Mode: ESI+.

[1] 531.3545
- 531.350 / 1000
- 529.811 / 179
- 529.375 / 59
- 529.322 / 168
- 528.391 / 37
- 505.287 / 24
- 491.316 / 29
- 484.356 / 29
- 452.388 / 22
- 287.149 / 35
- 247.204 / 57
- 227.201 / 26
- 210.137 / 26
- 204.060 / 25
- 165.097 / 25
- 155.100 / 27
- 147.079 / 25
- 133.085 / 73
Ion formula probably C26H52NaO9+. Another ion of the same compound would help confirm this. Retention time: 6.4 min.

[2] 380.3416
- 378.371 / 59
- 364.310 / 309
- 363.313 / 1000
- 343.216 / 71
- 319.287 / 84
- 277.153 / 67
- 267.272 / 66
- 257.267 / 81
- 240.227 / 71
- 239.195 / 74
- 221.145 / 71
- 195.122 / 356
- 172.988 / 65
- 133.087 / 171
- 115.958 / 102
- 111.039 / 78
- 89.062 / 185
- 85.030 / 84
Tentatively 3,6,9,12-Tetraoxatetracosan-1-ol, CCCCCCCCCCCCOCCOCCOCCOCCO or a related isomer (C20H42O5, [M+NH4]+). Retention time: 6.7 min.
Peaks: 363.313 = C20H43O5+ (loss of NH3); 319.287 = C18H39O4+ (loss of C2H7NO); 195.122 = C8H19O5+ (loss of C12H27N); 85.030 = C4H5O2+
Candidates for C20H42O5 [M+NH4]+, with the chance of each: 3,6,9,12-Tetraoxatetracosan-1-ol, CCCCCCCCCCCCOCCOCCOCCOCCO (0.57); 2-[2-[2-[2-(10-methylundecoxy)ethoxy]ethoxy]ethoxy]ethanol, CC(C)CCCCCCCCCOCCOCCOCCOCCO (0.08); 2-[2-[2-[2-(3-methylundecoxy)ethoxy]ethoxy]ethoxy]ethanol, CCCCCCCCC(C)CCOCCOCCOCCOCCO (0.03); 2-[2-[2-[2-(9-methylundecoxy)ethoxy]ethoxy]ethoxy]ethanol, CCC(C)CCCCCCCCOCCOCCOCCOCCO (0.03); 2-[2-[2-[2-(5-methylundecoxy)ethoxy]ethoxy]ethoxy]ethanol, CCCCCCC(C)CCCCOCCOCCOCCOCCO (0.03); not listed (0.26)

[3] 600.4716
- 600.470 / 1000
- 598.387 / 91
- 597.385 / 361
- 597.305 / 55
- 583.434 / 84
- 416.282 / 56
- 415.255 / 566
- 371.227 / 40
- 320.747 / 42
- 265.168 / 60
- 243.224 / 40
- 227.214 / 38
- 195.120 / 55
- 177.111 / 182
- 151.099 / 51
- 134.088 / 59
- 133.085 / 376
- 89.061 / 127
Tentatively Polidocanol, CCCCCCCCCCCCOCCOCCOCCOCCOCCOCCOCCOCCOCCO or a related isomer (C30H62O10, [M+NH4]+). Retention time: 6.6 min.
Peaks: 600.470 = C30H66NO10+ (precursor); 415.255 = C18H39O10+ (loss of C12H27N); 371.227 = C16H35O9+; 177.111 = C8H17O4+; 133.085 = C6H13O3+; 89.061 = C4H9O2+
Candidates for C30H62O10 [M+NH4]+, with the chance of each: Polidocanol, CCCCCCCCCCCCOCCOCCOCCOCCOCCOCCOCCOCCOCCO (0.58); not listed (0.42)

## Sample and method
Source: Homo sapiens
MS platform: maXis
Preparation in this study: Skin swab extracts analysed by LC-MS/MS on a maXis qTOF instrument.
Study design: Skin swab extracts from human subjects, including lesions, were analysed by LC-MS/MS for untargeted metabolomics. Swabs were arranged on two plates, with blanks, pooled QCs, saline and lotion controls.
Material: skin swab extract
Project: skin swabs
